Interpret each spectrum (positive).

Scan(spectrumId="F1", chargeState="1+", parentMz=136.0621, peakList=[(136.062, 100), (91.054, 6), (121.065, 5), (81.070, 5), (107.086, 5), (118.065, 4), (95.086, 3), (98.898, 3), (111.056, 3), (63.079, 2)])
Tentative composition C5H6N5+. Retention time: 4.6 min.

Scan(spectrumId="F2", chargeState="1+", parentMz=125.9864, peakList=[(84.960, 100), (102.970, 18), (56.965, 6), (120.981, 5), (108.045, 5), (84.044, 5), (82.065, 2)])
Probably not a sample metabolite as such: calcium adduct ion, CaC3H4NO2+. Retention time: 4.6 min.

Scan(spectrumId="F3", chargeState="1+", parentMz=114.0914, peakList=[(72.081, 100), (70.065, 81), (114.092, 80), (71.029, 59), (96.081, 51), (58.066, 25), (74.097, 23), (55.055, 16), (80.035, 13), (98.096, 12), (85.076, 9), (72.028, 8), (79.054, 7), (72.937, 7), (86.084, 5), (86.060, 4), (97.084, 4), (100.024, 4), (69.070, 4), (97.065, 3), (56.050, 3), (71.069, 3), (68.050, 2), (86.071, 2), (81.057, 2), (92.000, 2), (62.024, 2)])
Ion C6H12NO+, likely [M+H]+ of C6H11NO; structure open. Retention time: 4.6 min.
Fragment ions: m/z 55.055 C4H7+ loss of C2H5NO; m/z 58.066 C3H8N+ loss of C3H4O; m/z 69.070 C5H9+ loss of CH3NO; m/z 70.065 C4H8N+ loss of C2H4O; m/z 72.081 C4H10N+ loss of C2H2O; m/z 79.054 C6H7+ loss of H2O + NH3; m/z 86.060 C4H8NO+ loss of C2H4; m/z 96.081 C6H10N+ loss of H2O; m/z 114.092 C6H12NO+ precursor
Chance of each structure for C6H11NO [M+H]+: 3-iminohexan-2-one, CCCC(=N)C(C)=O, p=8%; 2-Acetylpyrrolidine, CC(=O)C1CCCN1, p=5%; 5-iminohexan-2-one, CC(=N)CCC(C)=O, p=3%; something else, p=84%

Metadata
Acquired on: Q Exactive
Run type: blank
Study: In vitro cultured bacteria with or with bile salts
Tags: Bile acids, Mono-culture
